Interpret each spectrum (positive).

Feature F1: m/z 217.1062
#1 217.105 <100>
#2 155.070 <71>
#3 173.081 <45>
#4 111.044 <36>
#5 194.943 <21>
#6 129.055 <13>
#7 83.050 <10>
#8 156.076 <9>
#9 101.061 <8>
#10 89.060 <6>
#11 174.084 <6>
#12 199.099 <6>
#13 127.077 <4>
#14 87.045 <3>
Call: Formula candidates: C10H17O5+ 0.76. The first would be C10H16O5 as [M+H]+. By mass alone: 89.060 C4H9O2+. Retention time: 0.6 min.

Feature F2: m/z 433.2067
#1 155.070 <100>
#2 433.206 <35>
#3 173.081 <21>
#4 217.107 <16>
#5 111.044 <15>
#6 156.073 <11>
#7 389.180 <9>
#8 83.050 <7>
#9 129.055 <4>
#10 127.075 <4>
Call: Tentatively 1,4,7,14,17,20-hexaoxacyclohexacosane-8,13,21,26-tetrone, O=C1CCCCC(=O)OCCOCCOC(=O)CCCCC(=O)OCCOCCO1 (C20H32O10, [M+H]+). Likely class: Carboxylic acids and derivatives. Retention time: 0.6 min.
Possible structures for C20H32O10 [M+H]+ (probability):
  1,4,7,14,17,20-hexaoxacyclohexacosane-8,13,21,26-tetrone, O=C1CCCCC(=O)OCCOCCOC(=O)CCCCC(=O)OCCOCCO1 (0.67)
  other (0.33)

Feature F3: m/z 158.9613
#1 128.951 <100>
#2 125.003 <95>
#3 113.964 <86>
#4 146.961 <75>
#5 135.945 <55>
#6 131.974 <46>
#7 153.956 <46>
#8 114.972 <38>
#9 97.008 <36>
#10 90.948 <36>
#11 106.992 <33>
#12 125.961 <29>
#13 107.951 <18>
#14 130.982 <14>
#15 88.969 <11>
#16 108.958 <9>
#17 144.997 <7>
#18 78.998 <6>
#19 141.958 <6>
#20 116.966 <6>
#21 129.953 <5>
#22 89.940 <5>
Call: Likely inorganic or metal-containing ion. Retention time: 0.5 min.

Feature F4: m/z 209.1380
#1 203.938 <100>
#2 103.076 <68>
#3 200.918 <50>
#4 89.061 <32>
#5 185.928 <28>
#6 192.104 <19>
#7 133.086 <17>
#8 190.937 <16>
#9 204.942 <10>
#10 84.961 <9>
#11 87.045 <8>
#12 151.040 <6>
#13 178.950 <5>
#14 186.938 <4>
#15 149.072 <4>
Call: The ion is C9H21O5+. Some main peaks are unassigned, so the spectrum may be mixed. Retention time: 0.5 min.

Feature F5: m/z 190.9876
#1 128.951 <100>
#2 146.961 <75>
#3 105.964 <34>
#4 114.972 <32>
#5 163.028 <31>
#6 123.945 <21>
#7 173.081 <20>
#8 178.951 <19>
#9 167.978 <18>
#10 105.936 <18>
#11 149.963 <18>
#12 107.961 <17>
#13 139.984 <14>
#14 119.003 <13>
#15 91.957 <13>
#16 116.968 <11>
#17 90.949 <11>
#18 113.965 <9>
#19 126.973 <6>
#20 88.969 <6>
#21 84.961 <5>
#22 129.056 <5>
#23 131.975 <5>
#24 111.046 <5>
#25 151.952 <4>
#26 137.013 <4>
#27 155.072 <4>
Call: Likely inorganic or metal-containing ion. Retention time: 0.5 min.

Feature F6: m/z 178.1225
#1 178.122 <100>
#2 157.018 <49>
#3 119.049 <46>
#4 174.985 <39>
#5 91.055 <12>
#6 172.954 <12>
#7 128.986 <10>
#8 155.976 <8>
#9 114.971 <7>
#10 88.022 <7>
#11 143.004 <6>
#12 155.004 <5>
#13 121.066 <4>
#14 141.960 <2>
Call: Tentative composition C11H16NO+. A better scan would help confirm this. Retention time: 0.5 min.

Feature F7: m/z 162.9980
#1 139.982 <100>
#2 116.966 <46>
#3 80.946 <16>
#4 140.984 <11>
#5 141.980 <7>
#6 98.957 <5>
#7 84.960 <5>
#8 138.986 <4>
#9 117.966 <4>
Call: Likely inorganic or metal-containing ion. Retention time: 0.6 min.

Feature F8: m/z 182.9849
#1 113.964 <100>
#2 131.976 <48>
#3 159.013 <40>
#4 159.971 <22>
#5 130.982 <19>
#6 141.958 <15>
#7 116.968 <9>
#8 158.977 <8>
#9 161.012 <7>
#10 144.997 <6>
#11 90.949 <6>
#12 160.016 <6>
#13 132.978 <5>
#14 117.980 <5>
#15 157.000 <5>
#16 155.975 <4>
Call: Likely inorganic or metal-containing ion. Retention time: 0.5 min.

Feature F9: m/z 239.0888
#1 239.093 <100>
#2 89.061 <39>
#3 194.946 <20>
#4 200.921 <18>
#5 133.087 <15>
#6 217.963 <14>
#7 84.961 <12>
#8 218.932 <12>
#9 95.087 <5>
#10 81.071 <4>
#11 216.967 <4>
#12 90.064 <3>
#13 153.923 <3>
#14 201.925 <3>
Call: By mass alone: 95.087 C7H11+, 89.061 C4H9O2+, 81.071 C6H9+. Retention time: 0.6 min.

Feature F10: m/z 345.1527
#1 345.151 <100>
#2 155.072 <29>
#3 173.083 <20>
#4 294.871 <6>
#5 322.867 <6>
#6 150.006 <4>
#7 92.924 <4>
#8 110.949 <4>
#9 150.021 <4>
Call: The ion is C14H26NaO8+. This ion alone may not settle the call. Retention time: 0.5 min.

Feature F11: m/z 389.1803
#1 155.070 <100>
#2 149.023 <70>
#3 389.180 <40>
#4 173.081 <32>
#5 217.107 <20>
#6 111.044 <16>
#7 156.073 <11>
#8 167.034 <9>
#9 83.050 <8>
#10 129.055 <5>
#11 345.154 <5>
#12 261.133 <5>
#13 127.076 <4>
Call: Tentatively 1,4,7,14,17-pentaoxacyclotricosane-8,13,18,23-tetrone, O=C1CCCCC(=O)OCCOC(=O)CCCCC(=O)OCCOCCO1 (C18H28O9, [M+H]+). Retention time: 0.6 min.
Possible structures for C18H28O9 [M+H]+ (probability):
  1,4,7,14,17-pentaoxacyclotricosane-8,13,18,23-tetrone, O=C1CCCCC(=O)OCCOC(=O)CCCCC(=O)OCCOCCO1 (0.65)
  other (0.35)

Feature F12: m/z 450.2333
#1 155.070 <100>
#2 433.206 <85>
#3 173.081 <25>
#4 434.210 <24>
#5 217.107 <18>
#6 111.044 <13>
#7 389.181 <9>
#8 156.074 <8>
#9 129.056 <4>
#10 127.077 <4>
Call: Likely 1,4,7,14,17,20-hexaoxacyclohexacosane-8,13,21,26-tetrone, O=C1CCCCC(=O)OCCOCCOC(=O)CCCCC(=O)OCCOCCO1 (C20H32O10, [M+NH4]+). Likely class: Carboxylic acids and derivatives. Retention time: 0.6 min.
Possible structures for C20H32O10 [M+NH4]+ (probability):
  1,4,7,14,17,20-hexaoxacyclohexacosane-8,13,21,26-tetrone, O=C1CCCCC(=O)OCCOCCOC(=O)CCCCC(=O)OCCOCCO1 (0.74)
  other (0.26)

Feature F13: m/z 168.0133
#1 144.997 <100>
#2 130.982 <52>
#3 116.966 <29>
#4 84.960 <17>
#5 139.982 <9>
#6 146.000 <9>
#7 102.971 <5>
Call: Likely inorganic or metal-containing ion. A better scan would help confirm this. Retention time: 0.6 min.

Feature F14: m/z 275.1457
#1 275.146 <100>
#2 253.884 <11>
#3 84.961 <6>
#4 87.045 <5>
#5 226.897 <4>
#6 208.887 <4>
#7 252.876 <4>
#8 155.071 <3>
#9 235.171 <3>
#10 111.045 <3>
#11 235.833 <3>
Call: The ion is C11H24NaO6+. This ion alone may not settle the call. Retention time: 0.6 min.

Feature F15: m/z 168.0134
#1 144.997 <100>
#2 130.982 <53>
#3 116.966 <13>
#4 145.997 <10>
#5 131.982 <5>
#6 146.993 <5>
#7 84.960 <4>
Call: Likely inorganic or metal-containing ion. A better scan would help confirm this. Retention time: 0.5 min.

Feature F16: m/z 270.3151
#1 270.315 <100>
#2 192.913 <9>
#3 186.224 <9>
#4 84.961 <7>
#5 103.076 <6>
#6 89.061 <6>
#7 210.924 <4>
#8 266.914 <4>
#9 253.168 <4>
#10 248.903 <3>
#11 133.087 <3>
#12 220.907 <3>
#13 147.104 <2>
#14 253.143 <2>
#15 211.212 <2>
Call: Tentative composition C18H40N+. Retention time: 0.5 min.

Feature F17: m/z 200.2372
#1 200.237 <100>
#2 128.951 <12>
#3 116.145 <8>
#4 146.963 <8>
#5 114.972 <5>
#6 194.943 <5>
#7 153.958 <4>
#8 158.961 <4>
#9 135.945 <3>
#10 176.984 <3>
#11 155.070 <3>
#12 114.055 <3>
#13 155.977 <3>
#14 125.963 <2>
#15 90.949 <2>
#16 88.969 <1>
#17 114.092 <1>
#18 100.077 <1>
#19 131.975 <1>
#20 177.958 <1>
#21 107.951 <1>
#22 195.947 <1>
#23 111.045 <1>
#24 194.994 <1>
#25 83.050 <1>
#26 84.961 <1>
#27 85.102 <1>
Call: Tentative composition C13H30N+. Retention time: 0.6 min.

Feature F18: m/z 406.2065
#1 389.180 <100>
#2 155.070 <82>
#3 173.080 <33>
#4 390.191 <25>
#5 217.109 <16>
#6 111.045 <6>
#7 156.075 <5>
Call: [M+NH4]+ of C18H28O9; a weak lead is 1,4,7,14,17-pentaoxacyclotricosane-8,13,18,23-tetrone, O=C1CCCCC(=O)OCCOC(=O)CCCCC(=O)OCCOCCO1 or something close to it. Likely class: Carboxylic acids and derivatives. Retention time: 0.6 min.
Possible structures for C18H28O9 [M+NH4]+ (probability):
  1,4,7,14,17-pentaoxacyclotricosane-8,13,18,23-tetrone, O=C1CCCCC(=O)OCCOC(=O)CCCCC(=O)OCCOCCO1 (0.38)
  other (0.62)

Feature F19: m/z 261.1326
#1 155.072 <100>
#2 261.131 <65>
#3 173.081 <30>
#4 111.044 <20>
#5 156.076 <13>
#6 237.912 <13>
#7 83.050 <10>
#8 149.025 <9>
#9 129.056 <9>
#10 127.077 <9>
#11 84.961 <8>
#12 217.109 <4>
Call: Reads as magnesium adduct ion (MgC12H19N3O2+). Retention time: 0.6 min.

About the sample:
Instrument: Q Exactive
Preparation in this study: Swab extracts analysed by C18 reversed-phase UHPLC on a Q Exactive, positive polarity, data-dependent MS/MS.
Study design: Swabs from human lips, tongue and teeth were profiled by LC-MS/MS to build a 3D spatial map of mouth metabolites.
Method: C18 RP-UHPLC, Q Exactive, positive mode
Run type: standard
Title: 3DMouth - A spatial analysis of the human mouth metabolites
Tags: Human, Swab, Mouth, Teeth
